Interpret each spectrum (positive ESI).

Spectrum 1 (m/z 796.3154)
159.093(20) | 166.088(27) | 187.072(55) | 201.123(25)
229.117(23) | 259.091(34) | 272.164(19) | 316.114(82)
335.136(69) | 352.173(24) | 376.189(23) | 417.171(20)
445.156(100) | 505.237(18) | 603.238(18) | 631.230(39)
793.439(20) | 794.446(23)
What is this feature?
Unknown. Eluted at 4.0 min.

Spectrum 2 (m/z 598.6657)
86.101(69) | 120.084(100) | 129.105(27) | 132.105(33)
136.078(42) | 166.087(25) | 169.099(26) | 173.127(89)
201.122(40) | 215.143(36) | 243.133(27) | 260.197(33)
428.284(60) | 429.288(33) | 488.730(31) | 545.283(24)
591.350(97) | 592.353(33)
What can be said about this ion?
No confident match or formula. Eluted at 4.3 min.

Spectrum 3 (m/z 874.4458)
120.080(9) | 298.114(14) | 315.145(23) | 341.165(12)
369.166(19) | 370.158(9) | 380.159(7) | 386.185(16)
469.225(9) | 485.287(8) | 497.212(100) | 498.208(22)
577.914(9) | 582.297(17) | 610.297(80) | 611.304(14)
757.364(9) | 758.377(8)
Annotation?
Fragments with one fitting formula: 120.080 C8H10N+. Eluted at 4.8 min.

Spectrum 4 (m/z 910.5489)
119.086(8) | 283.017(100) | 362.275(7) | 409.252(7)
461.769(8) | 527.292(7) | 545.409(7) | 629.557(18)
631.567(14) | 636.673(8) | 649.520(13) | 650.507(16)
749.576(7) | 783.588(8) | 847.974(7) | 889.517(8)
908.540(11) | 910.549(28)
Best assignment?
Tentatively the lipid PI 38:4 (C47H83O13P, [M+Na]+). What was isolated is the M+1 isotope of that ion. Eluted at 7.3 min.

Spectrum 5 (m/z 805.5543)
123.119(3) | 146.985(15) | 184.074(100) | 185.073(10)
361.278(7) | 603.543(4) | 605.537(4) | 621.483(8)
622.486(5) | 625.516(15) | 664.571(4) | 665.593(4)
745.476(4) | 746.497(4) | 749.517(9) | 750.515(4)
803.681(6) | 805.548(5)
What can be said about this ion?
Likely the lipid PC 38:7 (C46H78NO8P, [M+H]+). What was isolated is the M+1 isotope of that ion. Eluted at 9.1 min.

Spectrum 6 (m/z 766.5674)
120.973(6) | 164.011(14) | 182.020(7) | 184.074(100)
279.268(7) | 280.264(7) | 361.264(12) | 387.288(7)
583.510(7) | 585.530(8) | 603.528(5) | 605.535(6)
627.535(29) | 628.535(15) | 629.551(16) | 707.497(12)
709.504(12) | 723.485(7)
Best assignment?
Ion formula probably C44H81NO7P+. A better scan would help confirm this. Eluted at 10.0 min.
Peaks: 182.020 C4H9NO5P+ | 279.268 C19H35O+ | 280.264 C18H34NO+ | 387.288 C25H39O3+ | 627.535 C41H71O4+ | 629.551 C41H73O4+ | 707.497 C41H72O7P+ (C3H9N lost) | 709.504 C40H72NO7P+•

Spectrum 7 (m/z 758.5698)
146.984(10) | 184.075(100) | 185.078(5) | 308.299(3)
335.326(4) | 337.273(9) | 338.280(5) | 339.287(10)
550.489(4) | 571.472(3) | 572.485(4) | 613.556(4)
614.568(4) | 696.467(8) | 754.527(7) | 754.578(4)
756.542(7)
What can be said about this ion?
Likely formula C42H80NO8P ([M+H]+, ion C42H81NO8P+). Eluted at 10.7 min.
Peaks: 146.984 C4H4O4P+ | 337.273 C21H37O3+ | 338.280 C17H41NO3P+ | 339.287 C21H39O3+ | 613.556 C41H73O3+

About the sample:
Source: Homo sapiens
Mass spectrometer: maXis
Study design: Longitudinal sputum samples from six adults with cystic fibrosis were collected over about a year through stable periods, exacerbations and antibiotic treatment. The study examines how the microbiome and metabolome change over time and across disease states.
Sample: extract: ethyl acetate and methanol; material: sputum; method: Bruker maXis Impact II, C18 reversed-phase LC-MS/MS; clinical group: cystic fibrosis
Study: Longitudinal CF Sputum Samples
Tags: Cystic Fibrosis
